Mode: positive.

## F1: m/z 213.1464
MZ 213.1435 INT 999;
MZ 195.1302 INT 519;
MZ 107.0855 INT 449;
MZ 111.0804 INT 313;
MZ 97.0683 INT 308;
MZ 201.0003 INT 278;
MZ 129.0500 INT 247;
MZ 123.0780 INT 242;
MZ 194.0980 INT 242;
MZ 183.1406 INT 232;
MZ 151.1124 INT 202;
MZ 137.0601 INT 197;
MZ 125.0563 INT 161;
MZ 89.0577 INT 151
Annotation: No confident match or formula. RT 146 s.

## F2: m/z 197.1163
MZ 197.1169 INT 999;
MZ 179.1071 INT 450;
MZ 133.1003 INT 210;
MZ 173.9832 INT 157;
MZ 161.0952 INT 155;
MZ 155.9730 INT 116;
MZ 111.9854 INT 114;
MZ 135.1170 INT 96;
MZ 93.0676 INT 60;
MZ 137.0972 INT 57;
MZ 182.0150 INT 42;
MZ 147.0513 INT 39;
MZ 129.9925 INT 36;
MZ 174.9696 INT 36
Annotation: Fragment formulas: 179.1071 C11H15O2+, 161.0952 C11H13O+, 133.1003 C10H13+. Tentatively Loliolide, CC1(C)CC(O)CC2(C)OC(=O)C=C12 or a related isomer (C11H16O3, [M+H]+). Estimated probability 0.67. RT 141 s.
Structure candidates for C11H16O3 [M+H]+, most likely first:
- Loliolide, CC1(C)CC(O)CC2(C)OC(=O)C=C12 (44%)
- CC1=CC(=O)C2(C)CC(O)CC2(C)O1 (7%)
- 9-cyclopropyl-9-hydroxy-2-oxaspiro[4.4]nonan-1-one, O=C1OCCC12CCCC2(O)C1CC1 (3%)
- other (46%)

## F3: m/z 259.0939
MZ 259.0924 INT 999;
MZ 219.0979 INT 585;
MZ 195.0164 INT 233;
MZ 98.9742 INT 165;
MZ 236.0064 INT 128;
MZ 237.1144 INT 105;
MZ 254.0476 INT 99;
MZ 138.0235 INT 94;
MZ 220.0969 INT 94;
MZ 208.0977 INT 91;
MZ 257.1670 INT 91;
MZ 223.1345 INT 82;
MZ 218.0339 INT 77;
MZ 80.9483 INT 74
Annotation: Tentative composition C13H16NaO4+. A better scan would help confirm this. RT 140 s.

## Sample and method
Mass spectrometer: maXis
Run type: blank
Study: CalTech murine model autism study
MassIVE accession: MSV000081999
